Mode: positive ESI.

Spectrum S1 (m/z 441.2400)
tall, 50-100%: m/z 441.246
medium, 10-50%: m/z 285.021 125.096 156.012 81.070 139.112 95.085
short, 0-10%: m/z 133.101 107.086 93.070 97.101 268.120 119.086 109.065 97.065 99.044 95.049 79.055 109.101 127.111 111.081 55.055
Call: Low-mass fragments fit 139.112 C9H15O+, 119.086 C9H11+, 111.081 C7H11O+, 109.101 C8H13+, 107.086 C8H11+, 99.044 C5H7O2+, 97.101 C7H13+, 97.065 C6H9O+, 95.085 C7H11+, 95.049 C6H7O+, 93.070 C7H9+, 81.070 C6H9+, 79.055 C6H7+, 55.055 C4H7+. No formula scored well. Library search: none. Observed at 245 s.

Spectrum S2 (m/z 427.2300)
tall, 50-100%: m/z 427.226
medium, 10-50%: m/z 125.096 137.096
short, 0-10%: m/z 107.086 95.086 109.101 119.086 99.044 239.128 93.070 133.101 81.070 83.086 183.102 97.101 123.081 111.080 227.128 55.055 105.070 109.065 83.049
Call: Ranked ion formulas (unconfirmed): C20H36NaO8+, score 0.54. The first would be C20H36O8 as [M+Na]+. If C20H36NaO8+: peaks explained: 239.128 C13H19O4+, 227.128 C12H19O4+, 183.102 C10H15O3+, 137.096 C9H13O+, 119.086 C9H11+, 111.080 C7H11O+, 109.101 C8H13+, 109.065 C7H9O+, 107.086 C8H11+, 105.070 C8H9+, 99.044 C5H7O2+, 97.101 C7H13+, 95.086 C7H11+, 93.070 C7H9+, 83.086 C6H11+, 83.049 C5H7O+, 81.070 C6H9+, 55.055 C4H7+. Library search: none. Observed at 247 s.

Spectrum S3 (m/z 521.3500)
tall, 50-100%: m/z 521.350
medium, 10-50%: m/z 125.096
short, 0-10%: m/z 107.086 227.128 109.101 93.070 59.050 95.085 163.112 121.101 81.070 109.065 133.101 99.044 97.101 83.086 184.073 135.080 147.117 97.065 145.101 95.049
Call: Low-mass fragments fit 147.117 C11H15+, 145.101 C11H13+, 109.101 C8H13+, 109.065 C7H9O+, 107.086 C8H11+, 99.044 C5H7O2+, 97.101 C7H13+, 97.065 C6H9O+, 95.085 C7H11+, 93.070 C7H9+, 83.086 C6H11+, 81.070 C6H9+, 59.050 C3H7O+. Ranked ion formulas (unconfirmed): C27H53O7S+, score 0.09. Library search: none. Observed at 248 s.

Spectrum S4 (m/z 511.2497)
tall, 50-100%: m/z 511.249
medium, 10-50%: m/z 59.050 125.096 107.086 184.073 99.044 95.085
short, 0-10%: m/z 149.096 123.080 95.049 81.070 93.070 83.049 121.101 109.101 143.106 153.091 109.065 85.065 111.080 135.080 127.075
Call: Ranked ion formulas (unconfirmed): C21H39N2O12+, score 0.72. If C21H39N2O12+: peaks explained: 153.091 C9H13O2+, 149.096 C10H13O+, 143.106 C8H15O2+, 135.080 C9H11O+, 127.075 C7H11O2+, 111.080 C7H11O+, 109.101 C8H13+, 109.065 C7H9O+, 107.086 C8H11+, 99.044 C5H7O2+, 95.085 C7H11+, 95.049 C6H7O+, 93.070 C7H9+, 85.065 C5H9O+, 83.049 C5H7O+, 81.070 C6H9+, 59.050 C3H7O+. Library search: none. Observed at 248 s.

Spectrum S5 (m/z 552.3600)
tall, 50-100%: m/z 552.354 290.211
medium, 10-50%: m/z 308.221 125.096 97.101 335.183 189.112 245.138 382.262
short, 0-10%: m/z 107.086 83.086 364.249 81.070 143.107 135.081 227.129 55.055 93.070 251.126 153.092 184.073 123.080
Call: Low-mass fragments fit 153.092 C9H13O2+, 143.107 C8H15O2+, 135.081 C9H11O+, 107.086 C8H11+, 97.101 C7H13+, 93.070 C7H9+, 83.086 C6H11+, 81.070 C6H9+, 55.055 C4H7+. No formula scored well. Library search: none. Observed at 249 s.

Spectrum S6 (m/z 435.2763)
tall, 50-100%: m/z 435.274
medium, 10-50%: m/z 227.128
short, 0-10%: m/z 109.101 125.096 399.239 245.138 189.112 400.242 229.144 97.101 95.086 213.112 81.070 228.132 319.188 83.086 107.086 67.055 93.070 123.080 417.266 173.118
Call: Losses from the precursor: H2O to 417.266. Low-mass fragments fit 109.101 C8H13+, 107.086 C8H11+, 97.101 C7H13+, 95.086 C7H11+, 93.070 C7H9+, 83.086 C6H11+, 81.070 C6H9+, 67.055 C5H7+. Ranked ion formulas (unconfirmed): C25H39O6+, score 0.48. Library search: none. Observed at 249 s.

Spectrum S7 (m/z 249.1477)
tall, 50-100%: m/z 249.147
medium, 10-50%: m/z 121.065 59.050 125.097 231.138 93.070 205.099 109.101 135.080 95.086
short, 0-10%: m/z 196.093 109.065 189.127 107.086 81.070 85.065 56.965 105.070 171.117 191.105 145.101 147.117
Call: Losses from the precursor: H2O to 231.138, C2H4O2 to 189.127. Ranked ion formulas (unconfirmed): C15H21O3+, score 0.84. If C15H21O3+: peaks explained: 231.138 C15H19O2+, 189.127 C13H17O+, 171.117 C13H15+, 147.117 C11H15+, 145.101 C11H13+, 135.080 C9H11O+, 121.065 C8H9O+, 109.101 C8H13+, 109.065 C7H9O+, 107.086 C8H11+, 105.070 C8H9+, 95.086 C7H11+, 93.070 C7H9+, 85.065 C5H9O+, 81.070 C6H9+, 59.050 C3H7O+. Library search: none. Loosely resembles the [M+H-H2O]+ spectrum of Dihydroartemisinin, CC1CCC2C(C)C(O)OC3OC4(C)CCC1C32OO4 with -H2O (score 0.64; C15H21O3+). Observed at 249 s.

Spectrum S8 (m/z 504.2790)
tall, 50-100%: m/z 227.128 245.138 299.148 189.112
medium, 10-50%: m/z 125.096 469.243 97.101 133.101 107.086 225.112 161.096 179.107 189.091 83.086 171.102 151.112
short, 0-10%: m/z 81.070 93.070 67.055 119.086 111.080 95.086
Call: Losses from the precursor: H2O + NH3 to 469.243. Low-mass fragments fit 171.102 C9H15O3+, 151.112 C10H15O+, 119.086 C9H11+, 107.086 C8H11+, 97.101 C7H13+, 95.086 C7H11+, 93.070 C7H9+, 83.086 C6H11+, 81.070 C6H9+, 67.055 C5H7+. Ranked ion formulas (unconfirmed): C24H42NO10+, score 0.40. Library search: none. Observed at 250 s.

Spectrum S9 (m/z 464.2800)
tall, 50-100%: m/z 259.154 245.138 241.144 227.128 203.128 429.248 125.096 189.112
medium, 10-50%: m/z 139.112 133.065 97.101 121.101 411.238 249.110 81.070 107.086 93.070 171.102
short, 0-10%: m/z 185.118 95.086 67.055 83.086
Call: Low-mass fragments fit 171.102 C9H15O3+, 139.112 C9H15O+, 107.086 C8H11+, 97.101 C7H13+, 95.086 C7H11+, 93.070 C7H9+, 83.086 C6H11+, 81.070 C6H9+, 67.055 C5H7+. No formula scored well. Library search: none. Observed at 250 s.

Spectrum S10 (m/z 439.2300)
tall, 50-100%: m/z 439.229 [C21H36NaO8+ (precursor)]
medium, 10-50%: m/z 213.112 [C11H17O4+] 227.128 [C12H19O4+] 149.096 [C10H13O+]
short, 0-10%: m/z 125.096 121.101 95.086 [C7H11+] 81.070 [C6H9+] 83.086 [C6H11+] 93.070 [C7H9+] 107.086 [C8H11+] 163.112 [C11H15O+] 131.086 [C10H11+] 133.101 109.101 [C8H13+] 189.112 [C9H17O4+] 111.080 [C7H11O+] 123.080 97.101 [C7H13+] 251.125 [C12H20NaO4+] 55.055 [C4H7+] 67.054 [C5H7+]
Call: Ion C21H36NaO8+, likely [M+Na]+ of C21H36O8; structure open. A better scan would help confirm this. Observed at 251 s.

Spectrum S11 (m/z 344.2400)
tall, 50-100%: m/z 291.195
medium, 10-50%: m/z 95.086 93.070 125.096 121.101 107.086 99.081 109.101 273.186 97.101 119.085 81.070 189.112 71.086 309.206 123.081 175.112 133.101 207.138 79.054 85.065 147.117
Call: Low-mass fragments fit 147.117 C11H15+, 119.085 C9H11+, 109.101 C8H13+, 107.086 C8H11+, 99.081 C6H11O+, 97.101 C7H13+, 95.086 C7H11+, 93.070 C7H9+, 85.065 C5H9O+, 81.070 C6H9+, 79.054 C6H7+, 71.086 C5H11+. No formula scored well. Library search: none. Observed at 251 s.

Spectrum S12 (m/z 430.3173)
tall, 50-100%: m/z 125.096 133.065 [C9H9O+] 377.269 [C23H37O4+] 295.226 [C18H31O3+]
medium, 10-50%: m/z 97.101 [C7H13+] 107.086 [C8H11+] 121.101 395.281 [C23H39O5+] 139.112 [C9H15O+] 127.112 [C8H15O+] 155.107 [C9H15O2+] 189.112 [C9H17O4+] 93.070 [C7H9+] 81.070 [C6H9+] 209.154 [C13H21O2+] 359.259 [C23H35O3+] 85.065 [C5H9O+] 133.101 277.216 203.128 [C10H19O4+] 95.086 [C7H11+] 109.101 [C8H13+]
Call: Ion C23H44NO6+, likely [M+NH4]+ of C23H40O6; structure open. Observed at 251 s.

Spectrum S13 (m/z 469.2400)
tall, 50-100%: m/z 469.241 [C22H38NaO9+ (precursor)]
medium, 10-50%: m/z 125.096 97.101 [C7H13+] 133.065 [C9H9O+] 189.112 [C9H17O4+] 107.086 [C8H11+] 225.111 133.101 227.127 [C12H19O4+] 81.070 [C6H9+] 211.095 [C9H16NaO4+] 83.086 [C6H11+] 161.096 [C11H13O+] 93.070 [C7H9+] 95.085 [C7H11+] 281.136 [C13H22NaO5+]
short, 0-10%: m/z 111.081 [C7H11O+] 55.055 [C4H7+] 99.044 [C5H7O2+] 121.101 119.086 [C9H11+] 109.101 [C8H13+]
Call: Ion C22H38NaO9+, likely [M+Na]+ of C22H38O9; structure open. A better scan would help confirm this. Observed at 251 s.

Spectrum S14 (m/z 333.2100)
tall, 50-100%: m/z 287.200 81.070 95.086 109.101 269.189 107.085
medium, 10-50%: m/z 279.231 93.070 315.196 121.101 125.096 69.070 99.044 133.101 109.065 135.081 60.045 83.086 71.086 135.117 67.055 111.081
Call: Low-mass fragments fit 135.117 C10H15+, 111.081 C7H11O+, 109.101 C8H13+, 109.065 C7H9O+, 107.085 C8H11+, 99.044 C5H7O2+, 95.086 C7H11+, 93.070 C7H9+, 83.086 C6H11+, 81.070 C6H9+, 71.086 C5H11+, 69.070 C5H9+, 67.055 C5H7+, 60.045 C2H6NO+. No formula scored well. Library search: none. Observed at 252 s.

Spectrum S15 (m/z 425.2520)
tall, 50-100%: m/z 425.252 [C21H38NaO7+ (precursor)]
medium, 10-50%: m/z 227.128 [C12H19O4+] 209.115 [C10H18NaO3+] 163.112 [C11H15O+] 107.086 [C8H11+] 125.096 81.070 [C6H9+] 135.117 [C10H15+] 95.086 [C7H11+]
short, 0-10%: m/z 145.101 [C11H13+] 99.044 [C5H7O2+] 93.070 [C7H9+] 97.101 [C7H13+] 83.049 [C5H7O+] 119.086 [C9H11+] 123.081 133.101 127.112 [C8H15O+] 149.097 [C10H13O+] 71.050 [C4H7O+] 153.091 [C9H13O2+] 109.101 [C8H13+]
Call: Ion C21H38NaO7+, likely [M+Na]+ of C21H38O7; structure open. A better scan would help confirm this. Observed at 252 s.

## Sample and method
Organism: Homo sapiens
Mass spectrometer: Q Exactive
Study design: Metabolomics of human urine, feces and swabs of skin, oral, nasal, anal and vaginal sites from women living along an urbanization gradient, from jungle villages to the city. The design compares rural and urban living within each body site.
This injection: clinical group: healthy; extract: ethanol-water (9:1); method: C18 positive ESI, Q Exactive; material: anal region
Title: Amerindians UrbanizationGradient
Accession: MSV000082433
